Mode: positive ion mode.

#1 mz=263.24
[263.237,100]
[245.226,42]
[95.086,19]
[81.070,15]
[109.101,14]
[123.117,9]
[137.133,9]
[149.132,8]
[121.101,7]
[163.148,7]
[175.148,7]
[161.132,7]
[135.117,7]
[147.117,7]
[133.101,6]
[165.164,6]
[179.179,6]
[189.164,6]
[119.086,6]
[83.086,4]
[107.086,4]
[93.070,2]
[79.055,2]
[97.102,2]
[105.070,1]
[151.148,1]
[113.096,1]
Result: Not annotated. Elutes at 8.0 min.

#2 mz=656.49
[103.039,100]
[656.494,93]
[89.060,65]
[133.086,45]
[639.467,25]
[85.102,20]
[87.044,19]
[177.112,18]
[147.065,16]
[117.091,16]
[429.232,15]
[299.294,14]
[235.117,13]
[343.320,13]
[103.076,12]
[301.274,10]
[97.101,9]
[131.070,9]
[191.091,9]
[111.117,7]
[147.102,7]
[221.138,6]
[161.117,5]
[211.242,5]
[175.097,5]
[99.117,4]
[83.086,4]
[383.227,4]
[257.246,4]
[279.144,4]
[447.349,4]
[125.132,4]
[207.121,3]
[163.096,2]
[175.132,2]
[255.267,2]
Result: Small ions: 147.102 C7H15O3+, 133.086 C6H13O3+, 131.070 C6H11O3+, 117.091 C6H13O2+, 111.117 C8H15+, 103.076 C5H11O2+, 103.039 C4H7O3+, 97.101 C7H13+, 89.060 C4H9O2+, 87.044 C4H7O2+, 85.102 C6H13+. Possible markers: 133.086 (polyethylene glycol unit), 89.060 (polyethylene glycol unit). Elutes at 8.3 min.

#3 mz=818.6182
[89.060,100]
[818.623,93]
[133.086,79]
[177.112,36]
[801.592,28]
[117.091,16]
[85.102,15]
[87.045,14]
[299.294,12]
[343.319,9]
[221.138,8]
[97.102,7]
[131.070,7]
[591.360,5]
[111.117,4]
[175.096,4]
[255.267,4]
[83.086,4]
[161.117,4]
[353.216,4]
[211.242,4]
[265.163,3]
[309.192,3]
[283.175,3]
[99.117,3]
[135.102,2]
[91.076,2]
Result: Small ions: 133.086 C6H13O3+, 131.070 C6H11O3+, 117.091 C6H13O2+, 97.102 C7H13+, 89.060 C4H9O2+, 87.045 C4H7O2+, 85.102 C6H13+. Possible markers: 133.086 (polyethylene glycol unit), 89.060 (polyethylene glycol unit). Elutes at 8.3 min.

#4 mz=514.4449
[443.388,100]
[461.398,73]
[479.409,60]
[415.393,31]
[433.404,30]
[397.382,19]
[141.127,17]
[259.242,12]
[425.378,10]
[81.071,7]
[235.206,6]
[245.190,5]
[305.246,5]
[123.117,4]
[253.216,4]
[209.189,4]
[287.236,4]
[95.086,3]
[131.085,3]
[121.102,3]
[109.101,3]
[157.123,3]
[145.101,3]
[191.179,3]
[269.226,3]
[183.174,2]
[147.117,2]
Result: Small ions: 141.127 C9H17O+, 81.071 C6H9+. Elutes at 8.4 min.

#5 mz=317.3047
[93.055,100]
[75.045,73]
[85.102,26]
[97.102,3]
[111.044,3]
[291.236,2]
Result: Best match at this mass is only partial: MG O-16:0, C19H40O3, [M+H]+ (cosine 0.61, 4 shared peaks). Small ions: 93.055 C3H9O3+, 85.102 C6H13+, 75.045 C3H7O2+. Elutes at 8.4 min.

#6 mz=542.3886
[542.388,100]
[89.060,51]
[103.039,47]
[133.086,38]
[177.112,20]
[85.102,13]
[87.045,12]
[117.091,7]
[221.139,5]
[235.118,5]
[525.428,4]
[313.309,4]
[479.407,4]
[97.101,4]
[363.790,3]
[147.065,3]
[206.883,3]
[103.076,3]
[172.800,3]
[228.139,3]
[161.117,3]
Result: Small ions: 161.117 C8H17O3+, 133.086 C6H13O3+, 117.091 C6H13O2+, 103.076 C5H11O2+, 103.039 C4H7O3+, 97.101 C7H13+, 89.060 C4H9O2+, 87.045 C4H7O2+, 85.102 C6H13+. Possible markers: 133.086 (polyethylene glycol unit), 89.060 (polyethylene glycol unit). Elutes at 8.4 min.

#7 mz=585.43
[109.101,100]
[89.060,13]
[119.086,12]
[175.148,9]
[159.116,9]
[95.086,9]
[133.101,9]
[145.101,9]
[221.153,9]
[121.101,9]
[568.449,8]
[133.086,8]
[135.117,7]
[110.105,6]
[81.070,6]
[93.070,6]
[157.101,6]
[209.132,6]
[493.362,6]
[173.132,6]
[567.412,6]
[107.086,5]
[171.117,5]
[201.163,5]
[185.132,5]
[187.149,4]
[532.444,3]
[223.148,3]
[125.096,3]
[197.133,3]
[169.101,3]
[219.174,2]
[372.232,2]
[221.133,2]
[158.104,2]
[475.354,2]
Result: Small ions: 173.132 C13H17+, 171.117 C13H15+, 159.116 C12H15+, 157.101 C12H13+, 145.101 C11H13+, 135.117 C10H15+, 133.101 C10H13+, 121.101 C9H13+, 119.086 C9H11+, 109.101 C8H13+, 107.086 C8H11+, 95.086 C7H11+, 93.070 C7H9+, 89.060 C4H9O2+, 81.070 C6H9+. Elutes at 8.4 min.

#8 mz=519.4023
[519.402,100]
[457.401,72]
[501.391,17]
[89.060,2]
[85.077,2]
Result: Unknown. Elutes at 8.5 min.

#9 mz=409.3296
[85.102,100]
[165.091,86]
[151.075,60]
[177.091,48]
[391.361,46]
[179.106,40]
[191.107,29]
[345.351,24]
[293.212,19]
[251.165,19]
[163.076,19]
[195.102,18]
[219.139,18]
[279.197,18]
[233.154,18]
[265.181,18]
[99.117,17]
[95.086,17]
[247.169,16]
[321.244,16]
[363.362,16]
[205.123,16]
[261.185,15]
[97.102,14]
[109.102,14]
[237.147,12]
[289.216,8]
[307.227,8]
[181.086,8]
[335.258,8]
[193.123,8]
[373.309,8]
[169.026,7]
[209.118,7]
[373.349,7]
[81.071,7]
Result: Small ions: 99.117 C7H15+, 95.086 C7H11+, 85.102 C6H13+. Elutes at 8.5 min.

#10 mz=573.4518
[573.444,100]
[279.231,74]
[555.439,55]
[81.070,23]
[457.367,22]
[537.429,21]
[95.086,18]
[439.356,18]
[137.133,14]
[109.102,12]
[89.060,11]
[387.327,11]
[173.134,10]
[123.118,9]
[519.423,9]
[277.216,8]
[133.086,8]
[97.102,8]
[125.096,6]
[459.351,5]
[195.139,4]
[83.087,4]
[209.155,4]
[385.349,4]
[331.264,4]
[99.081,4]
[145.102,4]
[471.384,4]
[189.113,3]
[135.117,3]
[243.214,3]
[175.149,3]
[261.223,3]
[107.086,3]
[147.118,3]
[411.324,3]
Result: Small ions: 137.133 C10H17+, 133.086 C6H13O3+, 125.096 C8H13O+, 99.081 C6H11O+, 95.086 C7H11+, 81.070 C6H9+. Elutes at 8.6 min.

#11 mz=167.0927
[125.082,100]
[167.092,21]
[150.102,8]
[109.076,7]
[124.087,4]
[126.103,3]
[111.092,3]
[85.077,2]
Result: Small ions: 125.082 C5H9N4+, 109.076 C6H9N2+. Elutes at 8.6 min.

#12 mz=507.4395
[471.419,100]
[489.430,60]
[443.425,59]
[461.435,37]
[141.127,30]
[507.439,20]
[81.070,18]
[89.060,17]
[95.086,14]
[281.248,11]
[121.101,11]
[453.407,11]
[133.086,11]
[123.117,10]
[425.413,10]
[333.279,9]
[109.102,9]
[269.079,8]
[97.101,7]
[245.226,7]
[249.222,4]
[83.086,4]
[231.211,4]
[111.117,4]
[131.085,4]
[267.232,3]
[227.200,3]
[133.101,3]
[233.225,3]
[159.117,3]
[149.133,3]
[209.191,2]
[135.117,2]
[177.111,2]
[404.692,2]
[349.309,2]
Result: Small ions: 133.086 C6H13O3+, 123.117 C9H15+, 121.101 C9H13+, 109.102 C8H13+, 97.101 C7H13+, 95.086 C7H11+, 89.060 C4H9O2+, 81.070 C6H9+. Possible markers: 89.060 (polyethylene glycol unit). Elutes at 8.7 min.

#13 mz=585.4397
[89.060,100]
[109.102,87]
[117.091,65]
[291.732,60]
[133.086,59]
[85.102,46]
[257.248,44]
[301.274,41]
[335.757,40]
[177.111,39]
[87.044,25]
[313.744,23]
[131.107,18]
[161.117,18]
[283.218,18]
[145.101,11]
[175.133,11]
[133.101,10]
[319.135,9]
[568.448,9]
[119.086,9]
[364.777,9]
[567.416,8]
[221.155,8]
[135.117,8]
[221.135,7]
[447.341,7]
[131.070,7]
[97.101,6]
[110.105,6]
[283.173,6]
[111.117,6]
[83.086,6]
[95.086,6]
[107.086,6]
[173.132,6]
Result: Small ions: 173.132 C13H17+, 145.101 C11H13+, 135.117 C10H15+, 133.101 C10H13+, 133.086 C6H13O3+, 131.107 C7H15O2+, 131.070 C6H11O3+, 119.086 C9H11+, 117.091 C6H13O2+, 111.117 C8H15+, 109.102 C8H13+, 107.086 C8H11+, 97.101 C7H13+, 95.086 C7H11+, 89.060 C4H9O2+, 87.044 C4H7O2+, 85.102 C6H13+, 83.086 C6H11+. Possible markers: 133.086 (polyethylene glycol unit), 89.060 (polyethylene glycol unit). Elutes at 8.7 min.

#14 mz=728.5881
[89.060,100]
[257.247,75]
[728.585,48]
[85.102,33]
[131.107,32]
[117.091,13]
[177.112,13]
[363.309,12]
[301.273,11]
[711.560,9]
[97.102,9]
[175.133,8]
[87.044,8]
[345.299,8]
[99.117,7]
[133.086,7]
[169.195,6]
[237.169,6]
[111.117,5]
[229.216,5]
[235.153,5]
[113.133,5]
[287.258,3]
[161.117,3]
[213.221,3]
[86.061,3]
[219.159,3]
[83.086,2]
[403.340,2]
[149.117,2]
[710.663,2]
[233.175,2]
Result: Small ions: 169.195 C12H25+, 133.086 C6H13O3+, 131.107 C7H15O2+, 117.091 C6H13O2+, 111.117 C8H15+, 99.117 C7H15+, 97.102 C7H13+, 89.060 C4H9O2+, 87.044 C4H7O2+, 85.102 C6H13+. Possible markers: 89.060 (polyethylene glycol unit). Elutes at 8.7 min.

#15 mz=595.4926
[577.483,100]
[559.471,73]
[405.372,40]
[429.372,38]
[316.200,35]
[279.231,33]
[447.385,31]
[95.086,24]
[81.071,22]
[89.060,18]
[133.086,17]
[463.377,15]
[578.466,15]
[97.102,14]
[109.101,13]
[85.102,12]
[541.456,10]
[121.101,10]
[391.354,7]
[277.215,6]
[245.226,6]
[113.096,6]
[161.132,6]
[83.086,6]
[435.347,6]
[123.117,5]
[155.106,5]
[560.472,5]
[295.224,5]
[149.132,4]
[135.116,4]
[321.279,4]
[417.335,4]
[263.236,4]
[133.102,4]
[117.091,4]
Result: Small ions: 161.132 C12H17+, 133.086 C6H13O3+, 123.117 C9H15+, 121.101 C9H13+, 113.096 C7H13O+, 109.101 C8H13+, 97.102 C7H13+, 95.086 C7H11+, 89.060 C4H9O2+, 85.102 C6H13+, 83.086 C6H11+, 81.071 C6H9+. Possible markers: 133.086 (polyethylene glycol unit), 89.060 (polyethylene glycol unit). Elutes at 8.7 min.

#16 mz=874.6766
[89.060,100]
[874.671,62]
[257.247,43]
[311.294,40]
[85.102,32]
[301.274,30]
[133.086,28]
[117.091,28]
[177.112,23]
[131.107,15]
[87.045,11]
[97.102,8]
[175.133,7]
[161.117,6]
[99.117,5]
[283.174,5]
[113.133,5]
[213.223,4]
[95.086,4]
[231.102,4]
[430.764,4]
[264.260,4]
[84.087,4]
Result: Small ions: 161.117 C8H17O3+, 133.086 C6H13O3+, 131.107 C7H15O2+, 117.091 C6H13O2+, 99.117 C7H15+, 97.102 C7H13+, 89.060 C4H9O2+, 85.102 C6H13+. Possible markers: 133.086 (polyethylene glycol unit), 89.060 (polyethylene glycol unit). Elutes at 8.8 min.

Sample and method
Organism: Homo sapiens
Instrument: Q Exactive
Material: feces
Method: Q Exactive
Project: AMG SeedGrant
Keywords: fecal, American gut, uk gut
